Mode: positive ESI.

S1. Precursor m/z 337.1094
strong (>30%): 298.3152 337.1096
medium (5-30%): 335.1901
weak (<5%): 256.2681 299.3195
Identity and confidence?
Tentative composition C18H18NaO5+. A better scan would help confirm this. tR 544 s.

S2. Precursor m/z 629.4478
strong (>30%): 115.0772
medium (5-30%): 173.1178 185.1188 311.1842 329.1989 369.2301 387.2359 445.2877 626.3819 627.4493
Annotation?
Small ions: 115.0772 C6H11O2+. tR 524 s.

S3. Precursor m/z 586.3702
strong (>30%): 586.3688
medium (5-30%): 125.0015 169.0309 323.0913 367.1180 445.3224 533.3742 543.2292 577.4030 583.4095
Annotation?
Unknown. tR 505 s.

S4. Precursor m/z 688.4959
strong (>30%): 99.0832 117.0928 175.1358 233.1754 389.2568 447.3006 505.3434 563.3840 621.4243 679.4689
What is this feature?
Small ions: 117.0928 C6H13O2+. tR 540 s.

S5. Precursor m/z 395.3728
strong (>30%): 133.1025 [C10H13+] 145.1031 [C11H13+] 147.1190 [C11H15+] 159.1188 [C12H15+] 173.1346 [C13H17+] 395.3709 [precursor]
medium (5-30%): 81.0716 [C6H9+] 95.0867 [C7H11+] 131.0870 [C10H11+] 157.1033 [C12H13+]
Best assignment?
Likely formula C29H50O2 ([M+H-2H2O]+, ion C29H47+). Likely class: Steroids and steroid derivatives. Estimated probability 0.90. tR 554 s.

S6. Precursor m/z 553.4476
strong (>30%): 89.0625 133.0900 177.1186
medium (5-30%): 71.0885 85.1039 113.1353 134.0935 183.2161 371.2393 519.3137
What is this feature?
Tentative composition C28H61N2O8+. This ion alone may not settle the call. Much of the strong signal is not assigned to this ion. tR 445 s.

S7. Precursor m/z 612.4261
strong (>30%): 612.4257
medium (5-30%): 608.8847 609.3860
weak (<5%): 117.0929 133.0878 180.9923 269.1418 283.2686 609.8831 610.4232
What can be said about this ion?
Small ions: 117.0929 C6H13O2+. tR 501 s.

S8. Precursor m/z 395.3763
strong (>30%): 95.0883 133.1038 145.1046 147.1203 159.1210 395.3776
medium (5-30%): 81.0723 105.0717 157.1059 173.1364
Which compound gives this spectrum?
Small ions: 105.0717 C8H9+. tR 468 s.

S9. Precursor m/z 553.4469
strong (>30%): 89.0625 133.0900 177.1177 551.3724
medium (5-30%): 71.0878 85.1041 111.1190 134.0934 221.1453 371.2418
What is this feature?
Tentative composition C28H61N2O8+. This ion alone may not settle the call. Much of the strong signal is not assigned to this ion. tR 437 s.

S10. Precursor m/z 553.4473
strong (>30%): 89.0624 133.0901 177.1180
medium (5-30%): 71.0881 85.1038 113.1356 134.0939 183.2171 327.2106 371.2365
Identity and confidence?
Tentative composition C28H61N2O8+. This ion alone may not settle the call. Much of the strong signal is not assigned to this ion. tR 444 s.

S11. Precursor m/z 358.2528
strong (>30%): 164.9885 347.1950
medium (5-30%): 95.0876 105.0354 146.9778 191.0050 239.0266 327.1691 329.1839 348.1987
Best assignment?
Probably not a sample metabolite as such: calcium adduct ion, CaC17H38N2O3+. Estimated probability 0.51. tR 473 s.

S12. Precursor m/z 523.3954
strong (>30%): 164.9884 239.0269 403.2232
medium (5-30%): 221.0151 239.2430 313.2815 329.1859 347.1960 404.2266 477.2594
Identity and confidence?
No annotation. tR 472 s.

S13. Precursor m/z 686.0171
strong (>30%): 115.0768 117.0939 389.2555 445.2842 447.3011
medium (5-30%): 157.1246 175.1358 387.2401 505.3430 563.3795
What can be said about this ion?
Small ions: 157.1246 C9H17O2+, 115.0768 C6H11O2+. tR 545 s.

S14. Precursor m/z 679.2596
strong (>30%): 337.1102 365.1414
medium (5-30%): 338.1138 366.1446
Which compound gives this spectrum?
Formula candidates: C31H44NaO15+ (90% of fragment height). tR 539 s.

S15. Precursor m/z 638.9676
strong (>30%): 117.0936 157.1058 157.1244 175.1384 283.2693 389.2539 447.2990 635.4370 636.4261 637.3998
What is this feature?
Small ions: 157.1244 C9H17O2+. tR 517 s.

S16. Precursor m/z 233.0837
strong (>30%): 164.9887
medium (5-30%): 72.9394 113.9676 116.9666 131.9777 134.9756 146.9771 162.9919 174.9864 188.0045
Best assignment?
Reads as metal adduct ion. Estimated probability 0.61. tR 475 s.

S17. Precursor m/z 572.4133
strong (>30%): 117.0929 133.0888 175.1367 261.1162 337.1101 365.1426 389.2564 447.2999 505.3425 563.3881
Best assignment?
Small ions: 117.0929 C6H13O2+. tR 491 s.

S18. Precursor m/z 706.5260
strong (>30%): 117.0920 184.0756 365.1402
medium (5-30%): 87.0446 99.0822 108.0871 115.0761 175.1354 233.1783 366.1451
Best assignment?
Small ions: 99.0822 C6H11O+, 87.0446 C4H7O2+. tR 552 s.

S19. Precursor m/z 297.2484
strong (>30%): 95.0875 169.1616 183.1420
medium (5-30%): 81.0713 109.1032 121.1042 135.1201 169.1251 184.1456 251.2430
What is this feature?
Losses from the precursor: CH2O2 to 251.2430. Small ions: 81.0713 C6H9+. tR 424 s.

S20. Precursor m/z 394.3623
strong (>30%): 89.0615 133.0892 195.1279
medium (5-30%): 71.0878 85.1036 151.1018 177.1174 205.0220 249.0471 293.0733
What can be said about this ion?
Small ions: 89.0615 C4H9O2+. tR 461 s.

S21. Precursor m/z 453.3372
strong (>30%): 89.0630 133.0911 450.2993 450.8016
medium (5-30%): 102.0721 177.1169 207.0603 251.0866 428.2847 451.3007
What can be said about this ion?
Tentative composition C30H45O3+. The call may need more than this one scan. Much of the strong signal is not assigned to this ion. tR 440 s.

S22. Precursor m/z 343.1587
strong (>30%): 105.0349 [C7H5O+] 163.0776 [C10H11O2+ loss of C10H12O3]
medium (5-30%): 164.0797
Best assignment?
[M+H]+ of C20H22O5; best candidate, uncertain: Di(propylene glycol) dibenzoate, CC(COCC(C)OC(=O)c1ccccc1)OC(=O)c1ccccc1. Estimated probability 0.61. tR 534 s.
Chance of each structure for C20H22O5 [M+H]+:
  Di(propylene glycol) dibenzoate, CC(COCC(C)OC(=O)c1ccccc1)OC(=O)c1ccccc1 0.61
  2-(2-benzoyloxypropoxy)propyl benzoate, CC(COC(=O)c1ccccc1)OCC(C)OC(=O)c1ccccc1 0.11
  3-(3-benzoyloxypropoxy)propyl benzoate, O=C(OCCCOCCCOC(=O)c1ccccc1)c1ccccc1 0.10
  2-(1-benzoyloxypropan-2-yloxy)propyl benzoate, CC(COC(=O)c1ccccc1)OC(C)COC(=O)c1ccccc1 0.09
  none of these 0.09

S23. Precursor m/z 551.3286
strong (>30%): 551.3276 [precursor]
medium (5-30%): 125.0008 449.2589 477.2531 495.2621
weak (<5%): 133.0902 169.0311 [C8H6FO3+] 337.1120 451.2727 549.3212
Which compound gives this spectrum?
Tentative composition C33H44FN2O4+. A better scan would help confirm this. Estimated probability 0.71. tR 508 s.
Chance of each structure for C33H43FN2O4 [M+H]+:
  Cc1nc2c(cc(C3CCC(C)(C)CC3)n2C)c(-c2cc(F)c3c(c2C)CCCO3)c1C(OC(C)(C)C)C(=O)O 0.27
  none of these 0.73

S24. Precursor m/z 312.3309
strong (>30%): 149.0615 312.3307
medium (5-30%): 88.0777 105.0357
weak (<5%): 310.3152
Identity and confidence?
Ion formula C20H42NO+; adduct and structure open. A better scan would help confirm this. Much of the strong signal is not assigned to this ion. tR 533 s.

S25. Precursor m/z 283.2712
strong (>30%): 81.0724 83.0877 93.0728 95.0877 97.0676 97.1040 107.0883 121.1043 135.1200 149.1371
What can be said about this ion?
Not annotated. tR 432 s.

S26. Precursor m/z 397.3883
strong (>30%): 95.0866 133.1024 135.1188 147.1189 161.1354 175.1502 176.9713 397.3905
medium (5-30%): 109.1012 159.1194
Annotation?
Small ions: 147.1189 C11H15+, 135.1188 C10H15+, 133.1024 C10H13+, 95.0866 C7H11+. tR 548 s.

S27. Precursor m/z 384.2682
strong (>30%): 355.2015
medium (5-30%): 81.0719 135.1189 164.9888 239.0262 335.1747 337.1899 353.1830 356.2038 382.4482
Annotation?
Small ions: 135.1189 C10H15+. tR 483 s.

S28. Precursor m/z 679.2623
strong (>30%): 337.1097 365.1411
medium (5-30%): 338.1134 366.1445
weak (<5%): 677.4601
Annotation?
Formula candidates: C33H43O15+ (89% of fragment height); C31H44NaO15+ (89% of fragment height). tR 524 s.

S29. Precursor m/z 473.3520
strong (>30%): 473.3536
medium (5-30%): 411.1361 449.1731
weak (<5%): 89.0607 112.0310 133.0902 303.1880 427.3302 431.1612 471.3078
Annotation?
Tentative composition C26H49O7+. A better scan would help confirm this. tR 428 s.

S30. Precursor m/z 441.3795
strong (>30%): 441.3783 [precursor]
medium (5-30%): 287.2406 [C20H31O+ loss of C10H18O] 438.3480
weak (<5%): 135.1173 [C10H15+] 149.1001 177.1662 [C13H21+] 189.1675 191.1824 233.1950 235.1718 [C15H23O2+]
What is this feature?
Tentative composition C30H49O2+. A better scan would help confirm this. Estimated probability 0.71. tR 535 s.
Chance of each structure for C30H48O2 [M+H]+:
  11-oxo-alpha-amyrin, CC1CCC2(C)CCC3(C)C(=CC(=O)C4C5(C)CCC(O)C(C)(C)C5CCC43C)C2C1C 0.09
  11-oxo-beta-amyrin, CC1(C)CCC2(C)CCC3(C)C(=CC(=O)C4C5(C)CCC(O)C(C)(C)C5CCC43C)C2C1 0.07
  none of these 0.84

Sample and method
Species: Homo sapiens
Mass spectrometer: maXis
Preparation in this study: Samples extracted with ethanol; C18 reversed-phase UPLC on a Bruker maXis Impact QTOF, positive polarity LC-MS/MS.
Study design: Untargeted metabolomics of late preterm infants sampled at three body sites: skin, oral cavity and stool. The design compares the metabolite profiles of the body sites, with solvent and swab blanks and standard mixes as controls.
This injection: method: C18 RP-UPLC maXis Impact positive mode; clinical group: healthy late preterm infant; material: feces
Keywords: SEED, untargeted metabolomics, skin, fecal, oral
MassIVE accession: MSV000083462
